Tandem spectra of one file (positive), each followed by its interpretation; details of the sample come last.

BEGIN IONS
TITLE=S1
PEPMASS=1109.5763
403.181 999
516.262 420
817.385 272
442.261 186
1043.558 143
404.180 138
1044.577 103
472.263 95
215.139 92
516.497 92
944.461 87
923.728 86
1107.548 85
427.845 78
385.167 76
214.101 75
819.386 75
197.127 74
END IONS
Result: Tentative composition C59H85N2O18+. RT = 5.5 min.
Possible structures (probability): 0.34 Candicidin, CC1C=CC=CC=CC=CC=CC=CC=CC(OC2OC(C)C(O)C(N)C2O)CC(O)C(C(=O)O)C(O)CC(=O)CC(O)CC(O)CC(O)CC(=O)CCCC(=O)CC(=O)OC1C(C)CC(C)C(O)CC(=O)c1ccc(N)cc1 as [M+H]+; 0.06 CC1C=CC=CC=CC=CC=CC=CC=CC(OC2OC(C)C(O)C(O)C2N)CC(O)C(C(=O)O)C(O)CC(=O)CC(O)CC(O)CC(O)CC(=O)CCCC(=O)CC(=O)OC1C(C)CC(C)C(O)CC(=O)c1ccc(N)cc1 as [M+H]+; 0.06 CC1C=CC=CC=CC=CC=CC=CC=CC(OC2OC(C)C(O)C(=O)C2O)CC(O)C(C(=O)O)C(O)CC(=O)CC(O)CC(O)CCCC(=O)CCCC(=O)CC(=O)OC1C(C)CC(C)C(O)CC(=O)c1ccc(N)cc1 as [M+NH4]+; 0.04 CC1C=CC=CC=CC=CC=CC=CC=CC(OC2OC(C)C(O)C(N)C2O)CC(O)C(CC(=O)O)C(O)CC(=O)CC(O)CC(O)CC(O)CC(=O)CCCC(=O)CC(=O)OC1C(C)CC(C)C(O)CC(=O)c1ccncc1 as [M+H]+; 0.04 CC1C=CC=CC=CC=CC=CC=CC=CC(OC2OC(C)C(O)C(N)C2O)CC2OC(O)(CC(O)CC(O)CC(O)CC(=O)CCCC(=O)CC(=O)OC1C(C)CC(C)C(O)CC(=O)c1ccc(N)cc1)CC(O)C2C(=O)O as [M+H]+; 0.46 something else
Fragment ions: 944.461 C49H70NO17+; 516.497 C31H66NO4+; 516.262 C21H42NO13+; 472.263 C34H34NO+; 442.261 C29H34N2O2+•; 404.180 C22H28O7+•; 215.139 C10H19N2O3+

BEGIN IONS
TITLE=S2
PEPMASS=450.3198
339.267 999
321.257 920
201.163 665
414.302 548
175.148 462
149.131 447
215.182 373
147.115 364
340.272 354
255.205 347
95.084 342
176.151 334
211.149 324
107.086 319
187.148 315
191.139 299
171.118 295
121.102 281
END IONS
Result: Ion formula C26H44NO5+; adduct and structure open. This scan alone may not settle the call. RT = 5.6 min

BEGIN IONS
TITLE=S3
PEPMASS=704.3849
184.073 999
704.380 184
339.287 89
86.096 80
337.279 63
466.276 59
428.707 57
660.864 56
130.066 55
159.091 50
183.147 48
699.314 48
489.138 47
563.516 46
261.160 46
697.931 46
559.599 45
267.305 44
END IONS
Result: Fragments with one fitting formula: 159.091 C10H11N2+, 86.096 C5H12N+. RT = 5.7 min

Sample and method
Source: Homo sapiens
MS platform: maXis
Extract: ethyl acetate and methanol
Material: sputum
Clinical group: cystic fibrosis
Method: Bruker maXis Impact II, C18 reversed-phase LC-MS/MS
Dataset: Longitudinal CF Sputum Samples
Keywords: Cystic Fibrosis
